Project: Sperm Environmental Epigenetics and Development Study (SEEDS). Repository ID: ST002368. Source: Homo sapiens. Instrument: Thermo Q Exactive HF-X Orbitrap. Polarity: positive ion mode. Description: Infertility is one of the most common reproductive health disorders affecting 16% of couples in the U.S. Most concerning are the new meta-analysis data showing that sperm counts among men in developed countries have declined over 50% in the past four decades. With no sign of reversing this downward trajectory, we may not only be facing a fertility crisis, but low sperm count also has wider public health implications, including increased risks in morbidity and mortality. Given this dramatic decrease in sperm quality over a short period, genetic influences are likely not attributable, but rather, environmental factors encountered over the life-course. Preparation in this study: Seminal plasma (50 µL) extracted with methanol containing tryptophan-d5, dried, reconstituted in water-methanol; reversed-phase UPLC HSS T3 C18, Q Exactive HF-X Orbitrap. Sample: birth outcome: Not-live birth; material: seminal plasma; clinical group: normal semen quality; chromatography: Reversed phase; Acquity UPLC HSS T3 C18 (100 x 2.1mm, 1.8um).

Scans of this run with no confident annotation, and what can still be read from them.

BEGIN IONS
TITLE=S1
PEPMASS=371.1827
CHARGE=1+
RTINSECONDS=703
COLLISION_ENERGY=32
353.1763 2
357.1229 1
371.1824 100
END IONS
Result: Tentative composition C20H28NaO5+. This scan alone may not settle the call.

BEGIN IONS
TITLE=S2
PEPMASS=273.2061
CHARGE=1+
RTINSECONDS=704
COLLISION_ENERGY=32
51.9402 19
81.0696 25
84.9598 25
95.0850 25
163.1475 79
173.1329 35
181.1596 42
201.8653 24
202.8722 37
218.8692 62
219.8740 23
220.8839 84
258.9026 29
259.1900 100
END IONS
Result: Ion C15H29O4+, likely [M+H]+ of C15H28O4; structure open.

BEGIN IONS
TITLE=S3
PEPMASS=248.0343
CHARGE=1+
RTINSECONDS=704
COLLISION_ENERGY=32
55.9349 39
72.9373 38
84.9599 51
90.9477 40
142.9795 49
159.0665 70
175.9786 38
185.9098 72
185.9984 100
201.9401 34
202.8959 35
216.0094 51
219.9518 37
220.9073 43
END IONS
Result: Reads as inorganic or metal-containing ion.

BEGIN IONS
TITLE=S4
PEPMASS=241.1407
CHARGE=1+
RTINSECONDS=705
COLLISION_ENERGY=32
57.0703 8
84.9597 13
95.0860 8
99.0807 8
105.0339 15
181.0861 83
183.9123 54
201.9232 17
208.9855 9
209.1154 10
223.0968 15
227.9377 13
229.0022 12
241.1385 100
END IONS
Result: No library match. No confident formula. Neutral losses: CH4O to 209.1154. By mass alone: 99.0807 C6H11O+, 57.0703 C4H9+.

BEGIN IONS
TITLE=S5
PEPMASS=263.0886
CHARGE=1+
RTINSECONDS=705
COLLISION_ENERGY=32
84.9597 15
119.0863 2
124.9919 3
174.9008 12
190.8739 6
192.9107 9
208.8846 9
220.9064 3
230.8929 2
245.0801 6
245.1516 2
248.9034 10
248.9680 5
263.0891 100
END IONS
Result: Ion formula C12H16NaO5+; adduct and structure open. This scan alone may not settle the call.

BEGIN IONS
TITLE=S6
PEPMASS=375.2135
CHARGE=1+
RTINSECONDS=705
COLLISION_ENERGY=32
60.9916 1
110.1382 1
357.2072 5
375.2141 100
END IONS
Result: Tentative composition C20H32NaO5+.

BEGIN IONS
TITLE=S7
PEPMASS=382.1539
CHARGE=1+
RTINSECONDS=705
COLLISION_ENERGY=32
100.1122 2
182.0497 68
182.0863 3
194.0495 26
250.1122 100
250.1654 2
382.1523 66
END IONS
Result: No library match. Candidate ion formulas, none certain: C15H30NO6P2+ (score 0.41, explains 100%). Neutral losses: C5H8O4 to 250.1122.

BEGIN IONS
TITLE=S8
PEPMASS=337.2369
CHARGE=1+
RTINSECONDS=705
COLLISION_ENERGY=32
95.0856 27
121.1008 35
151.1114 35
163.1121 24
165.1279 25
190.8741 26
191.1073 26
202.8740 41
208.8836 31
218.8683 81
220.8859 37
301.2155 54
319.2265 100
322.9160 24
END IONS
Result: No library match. No confident formula. Neutral losses: H2O to 319.2265, 2 H2O to 301.2155. By mass alone: 165.1279 C11H17O+, 163.1121 C11H15O+, 121.1008 C9H13+, 95.0856 C7H11+.

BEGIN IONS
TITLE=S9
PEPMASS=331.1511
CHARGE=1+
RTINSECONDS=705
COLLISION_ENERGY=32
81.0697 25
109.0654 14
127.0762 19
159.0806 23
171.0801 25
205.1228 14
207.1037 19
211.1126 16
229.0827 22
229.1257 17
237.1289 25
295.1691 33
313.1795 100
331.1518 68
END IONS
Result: Tentative composition C17H24NaO5+. Another ion of the same compound would help confirm this. The spectrum may be mixed.

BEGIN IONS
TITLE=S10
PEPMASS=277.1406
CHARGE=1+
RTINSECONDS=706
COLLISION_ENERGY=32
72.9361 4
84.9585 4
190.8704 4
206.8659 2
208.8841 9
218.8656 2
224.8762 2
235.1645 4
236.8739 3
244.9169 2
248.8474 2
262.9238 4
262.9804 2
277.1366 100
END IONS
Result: Reads as inorganic or metal-containing ion. The spectrum may be mixed.

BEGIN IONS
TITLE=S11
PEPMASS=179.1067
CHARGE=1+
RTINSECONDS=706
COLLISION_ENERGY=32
57.0337 38 C3H5O+
72.9368 2
84.9596 4
102.9687 2
104.9636 3
104.9839 4
116.9630 4
132.9581 5
132.9794 6
133.0646 3 C9H9O+ loss of C2H6O
146.9733 3
151.0751 21 C9H11O2+ loss of C2H4
161.0121 2
179.1067 100 C11H15O2+ (precursor)
END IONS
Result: Ion C11H15O2+, likely [M+H]+ of C11H14O2; structure open.
Candidates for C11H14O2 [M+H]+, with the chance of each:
  1-(4-ethoxyphenyl)propan-1-one, CCOc1ccc(C(=O)CC)cc1: 19%
  other: 81%

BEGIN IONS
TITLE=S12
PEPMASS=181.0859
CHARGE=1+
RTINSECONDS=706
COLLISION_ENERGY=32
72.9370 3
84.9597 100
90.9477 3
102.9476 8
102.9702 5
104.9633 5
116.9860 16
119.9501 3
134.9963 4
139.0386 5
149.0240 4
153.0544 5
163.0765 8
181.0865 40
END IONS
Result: Ion formula C10H13O3+; adduct and structure open. This scan alone may not settle the call. Some main peaks are unassigned, so the spectrum may be mixed. The spectrum may be mixed.

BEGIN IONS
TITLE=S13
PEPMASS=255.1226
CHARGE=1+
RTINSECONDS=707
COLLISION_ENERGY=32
84.9596 19
109.1013 14 C8H13+
137.0959 8 C9H13O+
139.0742 16
149.1330 10 C11H17+
151.1484 9
181.0859 81 C10H13O3+ loss of C3H6O2
195.1015 22 C11H15O3+ loss of C2H4O2
195.1376 100
213.0092 7
223.0930 20
227.0223 7
240.9450 11
241.0385 9
END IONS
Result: Ion C13H19O5+, likely [M+H]+ of C13H18O5; structure open. This scan alone may not settle the call.

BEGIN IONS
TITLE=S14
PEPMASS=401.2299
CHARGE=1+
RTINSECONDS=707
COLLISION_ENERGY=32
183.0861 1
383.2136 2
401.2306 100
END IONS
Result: Tentative composition C22H34NaO5+. This scan alone may not settle the call.

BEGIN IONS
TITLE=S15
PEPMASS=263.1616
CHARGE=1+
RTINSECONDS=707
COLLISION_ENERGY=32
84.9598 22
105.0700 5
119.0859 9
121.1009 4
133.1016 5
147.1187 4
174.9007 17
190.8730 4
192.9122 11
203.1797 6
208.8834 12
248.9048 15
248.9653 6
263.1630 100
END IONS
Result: Reads as inorganic or metal-containing ion. This scan alone may not settle the call. The spectrum may be mixed.

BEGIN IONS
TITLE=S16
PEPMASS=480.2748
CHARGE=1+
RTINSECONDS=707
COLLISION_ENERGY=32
94.0645 2 C6H8N+
119.0727 2
132.0807 4 C9H10N+
189.1519 8 C13H19N+•
190.1594 3 C13H20N+
200.1433 24 C14H18N+
246.1493 8 C15H20NO2+
297.1361 4 C18H19NO3+•
310.1424 3
353.2004 6
354.2076 2 C22H28NO3+
434.2693 3 C28H36NO3+ loss of CH2O2
448.3022 4
480.2747 100 C29H38NO5+ (precursor)
END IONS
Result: Ion C29H38NO5+, likely [M+H]+ of C29H37NO5; structure open.

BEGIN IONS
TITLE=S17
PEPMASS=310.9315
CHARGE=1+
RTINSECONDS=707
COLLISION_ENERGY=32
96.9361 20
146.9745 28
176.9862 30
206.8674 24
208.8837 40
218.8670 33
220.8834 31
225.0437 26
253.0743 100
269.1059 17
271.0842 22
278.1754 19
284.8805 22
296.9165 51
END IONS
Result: Reads as inorganic or metal-containing ion. The spectrum may be mixed.

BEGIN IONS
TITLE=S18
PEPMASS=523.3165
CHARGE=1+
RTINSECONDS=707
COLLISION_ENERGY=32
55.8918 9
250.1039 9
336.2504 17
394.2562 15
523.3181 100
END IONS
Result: Tentative composition C31H43N2O5+. This scan alone may not settle the call.

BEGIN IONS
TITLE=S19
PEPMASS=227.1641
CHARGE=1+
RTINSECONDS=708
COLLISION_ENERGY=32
67.0542 20 C5H7+
71.0492 100 C4H7O+
81.0700 36 C6H9+
84.9598 48
93.0702 21 C7H9+
95.0853 19 C7H11+
135.1171 20 C10H15+ loss of C3H8O3
149.1326 27 C11H17+ loss of C2H6O3
159.1171 21 C12H15+ loss of CH8O3
168.9247 26
195.0990 24
203.9388 31
209.1144 16
212.9458 36
END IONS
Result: Ion C13H23O3+, likely [M+H]+ of C13H22O3; structure open. The spectrum may be mixed.

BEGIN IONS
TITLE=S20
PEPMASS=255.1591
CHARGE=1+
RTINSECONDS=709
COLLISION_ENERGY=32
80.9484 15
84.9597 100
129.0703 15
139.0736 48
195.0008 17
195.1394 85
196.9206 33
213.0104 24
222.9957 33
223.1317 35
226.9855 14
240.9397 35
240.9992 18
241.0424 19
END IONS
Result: Ion formula C14H23O4+; adduct and structure open. This scan alone may not settle the call. Some main peaks are unassigned, so the spectrum may be mixed. The spectrum may be mixed.

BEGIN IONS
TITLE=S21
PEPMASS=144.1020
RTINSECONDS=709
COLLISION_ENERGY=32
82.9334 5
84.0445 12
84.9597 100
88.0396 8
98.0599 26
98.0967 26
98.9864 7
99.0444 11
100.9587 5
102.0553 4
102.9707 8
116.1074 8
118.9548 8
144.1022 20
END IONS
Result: Ion formula C7H14NO2+; adduct and structure open.

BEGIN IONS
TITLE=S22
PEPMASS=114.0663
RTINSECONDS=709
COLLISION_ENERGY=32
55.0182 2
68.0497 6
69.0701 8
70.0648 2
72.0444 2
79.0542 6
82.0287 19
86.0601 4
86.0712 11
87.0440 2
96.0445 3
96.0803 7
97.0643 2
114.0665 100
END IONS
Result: Ion formula C4H8N3O+; adduct and structure open. The spectrum may be mixed.

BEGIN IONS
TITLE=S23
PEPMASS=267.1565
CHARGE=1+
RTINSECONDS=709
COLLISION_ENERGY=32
84.9603 1
108.1050 1
235.1305 86 C12H20NaO3+ loss of CH4O
235.2119 3
236.1355 2
249.1453 25 C13H22NaO3+ loss of H2O
253.1278 2
267.1568 100 C13H24NaO4+ (precursor)
END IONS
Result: Ion C13H24NaO4+, likely [M+Na]+ of C13H24O4; structure open. This scan alone may not settle the call.
Candidates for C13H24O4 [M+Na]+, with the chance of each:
  Brassylic acid, O=C(O)CCCCCCCCCCCC(=O)O: 12%
  other: 88%

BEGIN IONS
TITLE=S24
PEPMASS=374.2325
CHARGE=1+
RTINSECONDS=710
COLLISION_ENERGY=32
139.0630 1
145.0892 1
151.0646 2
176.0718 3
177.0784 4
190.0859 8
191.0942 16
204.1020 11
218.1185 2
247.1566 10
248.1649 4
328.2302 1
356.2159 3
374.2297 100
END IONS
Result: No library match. No confident formula. The spectrum may be mixed.

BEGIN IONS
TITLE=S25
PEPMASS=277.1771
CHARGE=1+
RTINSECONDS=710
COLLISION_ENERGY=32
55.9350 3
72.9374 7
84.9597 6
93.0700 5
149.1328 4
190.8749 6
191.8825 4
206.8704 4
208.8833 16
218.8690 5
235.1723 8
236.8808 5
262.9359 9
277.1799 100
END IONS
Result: Reads as inorganic or metal-containing ion. This scan alone may not settle the call. The spectrum may be mixed.

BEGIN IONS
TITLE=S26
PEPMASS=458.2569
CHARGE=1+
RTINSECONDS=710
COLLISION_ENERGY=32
81.0698 13 C6H9+
102.0373 17 C4H8NS+
131.0162 17 C5H7O2S+
131.0857 18 C10H11+
132.0113 16 C4H6NO2S+
148.0428 96 C5H10NO2S+
157.1029 15
185.0956 13 C13H13O+
257.1890 13
275.2033 48 C15H31O2S+
283.2059 22 C20H27O+
301.2160 100 C20H29O2+
422.2372 30 C23H36NO4S+ loss of 2 H2O
440.2477 67 C23H38NO5S+ loss of H2O
END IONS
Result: Ion C23H40NO6S+, likely [M+H]+ of C23H39NO6S; structure open.
Candidates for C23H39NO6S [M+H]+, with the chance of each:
  eLTB3, CCCCCC=CCC(O)CC=CC=CC(SCC(N)C(=O)O)C(O)CCCC(=O)O: 10%
  other: 90%

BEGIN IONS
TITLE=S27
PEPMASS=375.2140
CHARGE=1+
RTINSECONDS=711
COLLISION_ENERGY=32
93.7966 1
357.2026 4 C20H30NaO4+ loss of H2O
375.2145 100 C20H32NaO5+ (precursor)
END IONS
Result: Ion formula C20H32NaO5+; adduct and structure open. This scan alone may not settle the call.
Candidates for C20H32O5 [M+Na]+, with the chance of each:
  PGI2, CCCCCC(O)C=CC1C(O)CC2OC(=CCCCC(=O)O)CC21: 14%
  Prostaglandin E2, CCCCCC(O)C=CC1C(O)CC(=O)C1CC=CCCCC(=O)O: 7%
  other: 79%

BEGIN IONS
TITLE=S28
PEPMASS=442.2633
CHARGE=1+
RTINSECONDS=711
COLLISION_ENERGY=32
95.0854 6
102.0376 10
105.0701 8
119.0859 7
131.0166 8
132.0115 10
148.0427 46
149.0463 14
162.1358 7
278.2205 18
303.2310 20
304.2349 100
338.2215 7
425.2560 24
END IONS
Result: Ion formula C23H40NO5S+; adduct and structure open. This scan alone may not settle the call. Some main peaks are unassigned, so the spectrum may be mixed.

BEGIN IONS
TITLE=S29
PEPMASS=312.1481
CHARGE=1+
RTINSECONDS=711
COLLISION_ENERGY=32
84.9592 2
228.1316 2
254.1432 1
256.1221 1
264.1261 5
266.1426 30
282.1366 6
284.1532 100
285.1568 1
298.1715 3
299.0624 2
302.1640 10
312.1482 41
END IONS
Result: Probably not a sample metabolite as such: calcium adduct ion, CaC14H26NO4+.
